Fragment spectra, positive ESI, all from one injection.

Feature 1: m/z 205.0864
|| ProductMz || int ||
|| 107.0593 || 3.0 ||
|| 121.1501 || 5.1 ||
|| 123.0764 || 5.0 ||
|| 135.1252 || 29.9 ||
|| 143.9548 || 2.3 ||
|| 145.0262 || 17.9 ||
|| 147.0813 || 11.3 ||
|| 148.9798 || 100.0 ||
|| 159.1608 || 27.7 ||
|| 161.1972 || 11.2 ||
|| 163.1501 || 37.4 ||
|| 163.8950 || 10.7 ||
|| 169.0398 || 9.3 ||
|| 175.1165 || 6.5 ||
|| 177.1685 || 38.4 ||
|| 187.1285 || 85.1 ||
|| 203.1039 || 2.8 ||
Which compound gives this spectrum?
Best ion formula, uncertain: C12H13O3+. This scan alone may not settle the call. Some main peaks are unassigned, so the spectrum may be mixed. Elutes at 8.3 min.

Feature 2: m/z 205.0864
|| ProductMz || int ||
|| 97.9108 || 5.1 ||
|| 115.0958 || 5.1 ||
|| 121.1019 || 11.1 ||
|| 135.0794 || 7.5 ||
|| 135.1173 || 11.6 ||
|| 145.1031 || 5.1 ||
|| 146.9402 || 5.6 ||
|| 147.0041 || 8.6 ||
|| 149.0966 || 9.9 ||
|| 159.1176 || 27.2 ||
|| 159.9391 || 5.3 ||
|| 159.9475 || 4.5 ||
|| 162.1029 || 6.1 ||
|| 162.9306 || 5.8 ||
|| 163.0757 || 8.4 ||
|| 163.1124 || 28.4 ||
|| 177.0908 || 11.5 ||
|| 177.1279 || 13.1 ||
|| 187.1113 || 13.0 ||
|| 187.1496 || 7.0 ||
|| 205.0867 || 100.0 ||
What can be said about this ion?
Best ion formula, uncertain: C12H13O3+. This scan alone may not settle the call. Elutes at 8.5 min.

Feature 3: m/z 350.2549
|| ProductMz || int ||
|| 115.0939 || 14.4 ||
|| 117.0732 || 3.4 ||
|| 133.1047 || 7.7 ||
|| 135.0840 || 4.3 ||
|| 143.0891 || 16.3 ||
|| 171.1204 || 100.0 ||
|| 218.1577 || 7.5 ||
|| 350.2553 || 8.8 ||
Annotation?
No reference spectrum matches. Formula candidates: C18H40NOS2+ (82% of fragment height). Elutes at 8.3 min.

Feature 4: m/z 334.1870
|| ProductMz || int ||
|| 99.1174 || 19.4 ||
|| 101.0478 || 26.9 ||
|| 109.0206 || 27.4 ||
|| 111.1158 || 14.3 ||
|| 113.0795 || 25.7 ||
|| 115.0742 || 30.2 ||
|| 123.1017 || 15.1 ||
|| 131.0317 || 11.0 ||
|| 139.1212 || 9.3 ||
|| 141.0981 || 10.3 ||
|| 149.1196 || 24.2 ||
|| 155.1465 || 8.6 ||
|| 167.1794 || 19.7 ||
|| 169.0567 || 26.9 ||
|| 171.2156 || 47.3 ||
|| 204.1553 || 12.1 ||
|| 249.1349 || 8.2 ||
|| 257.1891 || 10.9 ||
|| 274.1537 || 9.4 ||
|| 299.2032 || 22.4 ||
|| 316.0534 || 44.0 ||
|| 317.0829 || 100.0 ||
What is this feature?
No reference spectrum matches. No confident formula. Low-mass fragments fit 167.1794 C12H23+, 111.1158 C8H15+, 99.1174 C7H15+. Elutes at 8.8 min.

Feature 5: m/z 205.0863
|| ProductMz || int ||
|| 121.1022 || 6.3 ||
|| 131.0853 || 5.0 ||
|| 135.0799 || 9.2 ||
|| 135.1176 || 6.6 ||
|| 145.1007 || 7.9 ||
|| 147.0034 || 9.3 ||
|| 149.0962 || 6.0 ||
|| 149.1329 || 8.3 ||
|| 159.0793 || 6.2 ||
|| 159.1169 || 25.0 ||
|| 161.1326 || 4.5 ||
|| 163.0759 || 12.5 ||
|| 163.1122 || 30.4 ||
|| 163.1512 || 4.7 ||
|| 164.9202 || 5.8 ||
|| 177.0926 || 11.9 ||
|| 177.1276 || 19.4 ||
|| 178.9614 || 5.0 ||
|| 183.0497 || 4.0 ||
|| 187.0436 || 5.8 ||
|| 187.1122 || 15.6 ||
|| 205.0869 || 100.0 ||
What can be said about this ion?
Best ion formula, uncertain: C12H13O3+. This scan alone may not settle the call. Elutes at 8.9 min.

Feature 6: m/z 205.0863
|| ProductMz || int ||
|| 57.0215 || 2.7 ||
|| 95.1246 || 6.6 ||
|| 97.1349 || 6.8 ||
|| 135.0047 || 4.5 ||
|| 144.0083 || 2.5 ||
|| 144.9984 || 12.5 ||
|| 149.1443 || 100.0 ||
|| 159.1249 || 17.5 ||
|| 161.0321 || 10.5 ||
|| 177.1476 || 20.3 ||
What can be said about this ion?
Best ion formula, uncertain: C12H13O3+. This scan alone may not settle the call. Some main peaks are unassigned, so the spectrum may be mixed. Elutes at 8.9 min.

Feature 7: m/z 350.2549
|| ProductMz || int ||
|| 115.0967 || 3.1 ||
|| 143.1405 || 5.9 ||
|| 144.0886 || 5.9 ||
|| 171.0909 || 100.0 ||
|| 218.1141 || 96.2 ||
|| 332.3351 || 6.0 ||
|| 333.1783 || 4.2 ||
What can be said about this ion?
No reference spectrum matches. Formula candidates: C17H36NO6+ (54% of fragment height). Elutes at 8.3 min.

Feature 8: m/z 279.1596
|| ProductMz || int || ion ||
|| 149.0238 || 100.0 || C8H5O3+ ||
|| 279.1584 || 13.3 || precursor ||
What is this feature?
C16H23O4+; most likely C16H22O4 as [M+H]+. No structure assigned. Class: Benzene and substituted derivatives. (p = 0.77). Elutes at 8.3 min.
Structure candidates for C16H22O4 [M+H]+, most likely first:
Dibutyl phthalate, CCCCOC(=O)c1ccccc1C(=O)OCCCC: 26%
Diisobutyl phthalate, CC(C)COC(=O)c1ccccc1C(=O)OCC(C)C: 5%
Octyl hydrogen phthalate, CCCCCCCCOC(=O)c1ccccc1C(=O)O: 5%
something else: 64%

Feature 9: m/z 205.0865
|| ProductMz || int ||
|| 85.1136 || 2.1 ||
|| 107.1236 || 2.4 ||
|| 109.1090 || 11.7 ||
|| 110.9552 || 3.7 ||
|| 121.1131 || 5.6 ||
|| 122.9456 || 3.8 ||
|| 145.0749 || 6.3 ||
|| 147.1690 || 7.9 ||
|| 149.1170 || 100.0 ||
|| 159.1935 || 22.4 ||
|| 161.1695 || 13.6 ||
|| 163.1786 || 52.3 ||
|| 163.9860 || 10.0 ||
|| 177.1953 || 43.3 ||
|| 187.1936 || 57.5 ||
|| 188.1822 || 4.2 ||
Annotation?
Best ion formula, uncertain: C12H13O3+. This scan alone may not settle the call. Some main peaks are unassigned, so the spectrum may be mixed. Elutes at 8.7 min.

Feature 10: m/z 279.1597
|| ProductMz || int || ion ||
|| 123.0811 || 2.2 ||  ||
|| 149.0238 || 100.0 || C8H5O3+ ||
|| 191.1093 || 2.9 ||  ||
|| 221.1188 || 2.2 ||  ||
|| 279.1586 || 15.2 || precursor ||
Identity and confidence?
C16H23O4+; most likely C16H22O4 as [M+H]+. No structure assigned. (p = 0.98). Elutes at 8.7 min.
Structure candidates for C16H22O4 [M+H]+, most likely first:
Dibutyl phthalate, CCCCOC(=O)c1ccccc1C(=O)OCCCC: 30%
Diisobutyl phthalate, CC(C)COC(=O)c1ccccc1C(=O)OCC(C)C: 17%
something else: 53%

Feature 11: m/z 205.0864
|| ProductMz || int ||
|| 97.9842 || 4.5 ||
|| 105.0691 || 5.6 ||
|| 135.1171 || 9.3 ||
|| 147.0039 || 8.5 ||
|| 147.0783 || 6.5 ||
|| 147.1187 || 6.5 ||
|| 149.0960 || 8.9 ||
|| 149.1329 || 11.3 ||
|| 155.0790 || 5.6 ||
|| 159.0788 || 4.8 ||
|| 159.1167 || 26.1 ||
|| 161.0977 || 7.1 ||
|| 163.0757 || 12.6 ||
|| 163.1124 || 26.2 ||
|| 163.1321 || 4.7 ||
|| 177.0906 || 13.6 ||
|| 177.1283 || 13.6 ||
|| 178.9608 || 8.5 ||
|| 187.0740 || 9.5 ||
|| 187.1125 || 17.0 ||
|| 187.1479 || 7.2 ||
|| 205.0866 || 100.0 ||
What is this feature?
Best ion formula, uncertain: C12H13O3+. This scan alone may not settle the call. Elutes at 9.1 min.

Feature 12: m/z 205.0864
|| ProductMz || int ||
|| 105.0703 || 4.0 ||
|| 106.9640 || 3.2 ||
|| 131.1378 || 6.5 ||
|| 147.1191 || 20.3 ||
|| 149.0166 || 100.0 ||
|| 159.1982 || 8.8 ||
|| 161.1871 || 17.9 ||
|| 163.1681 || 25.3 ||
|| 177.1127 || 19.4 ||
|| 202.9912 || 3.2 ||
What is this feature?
Best ion formula, uncertain: C12H13O3+. This scan alone may not settle the call. Some main peaks are unassigned, so the spectrum may be mixed. Elutes at 8.5 min.

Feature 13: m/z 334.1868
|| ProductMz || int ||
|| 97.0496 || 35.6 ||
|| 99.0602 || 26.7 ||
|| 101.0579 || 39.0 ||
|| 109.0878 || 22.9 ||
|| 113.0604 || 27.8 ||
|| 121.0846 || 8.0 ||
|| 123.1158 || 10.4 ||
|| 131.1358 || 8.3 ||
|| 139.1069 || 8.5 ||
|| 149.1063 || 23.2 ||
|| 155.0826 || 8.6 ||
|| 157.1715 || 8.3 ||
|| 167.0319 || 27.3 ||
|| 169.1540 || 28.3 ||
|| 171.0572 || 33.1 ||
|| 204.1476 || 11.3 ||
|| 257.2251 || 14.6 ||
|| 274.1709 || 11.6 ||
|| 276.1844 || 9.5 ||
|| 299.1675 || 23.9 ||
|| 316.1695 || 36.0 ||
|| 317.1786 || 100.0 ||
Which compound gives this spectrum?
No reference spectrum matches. No confident formula. Low-mass fragments fit 157.1715 C9H21N2+, 121.0846 C5H13O3+, 97.0496 C3H5N4+. Elutes at 9.0 min.

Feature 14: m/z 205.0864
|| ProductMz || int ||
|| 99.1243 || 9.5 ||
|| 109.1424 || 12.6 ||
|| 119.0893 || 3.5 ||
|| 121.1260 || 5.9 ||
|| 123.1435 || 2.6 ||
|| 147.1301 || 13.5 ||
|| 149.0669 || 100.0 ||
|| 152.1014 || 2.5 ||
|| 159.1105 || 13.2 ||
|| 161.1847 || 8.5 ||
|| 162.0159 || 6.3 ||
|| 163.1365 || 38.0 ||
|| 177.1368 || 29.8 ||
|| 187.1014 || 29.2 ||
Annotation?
Best ion formula, uncertain: C12H13O3+. This scan alone may not settle the call. Some main peaks are unassigned, so the spectrum may be mixed. Elutes at 9.1 min.

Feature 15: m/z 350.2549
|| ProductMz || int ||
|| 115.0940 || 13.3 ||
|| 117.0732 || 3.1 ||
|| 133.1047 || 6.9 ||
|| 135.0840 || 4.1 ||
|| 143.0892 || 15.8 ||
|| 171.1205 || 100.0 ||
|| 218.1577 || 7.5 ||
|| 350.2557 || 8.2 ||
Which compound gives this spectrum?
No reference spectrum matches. Formula candidates: C18H40NOS2+ (83% of fragment height). Elutes at 8.7 min.

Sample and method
Mass spectrometer: LTQ Velos ETD
Method: lipidomics LC-MS/MS positive mode
Run type: blank
Dataset: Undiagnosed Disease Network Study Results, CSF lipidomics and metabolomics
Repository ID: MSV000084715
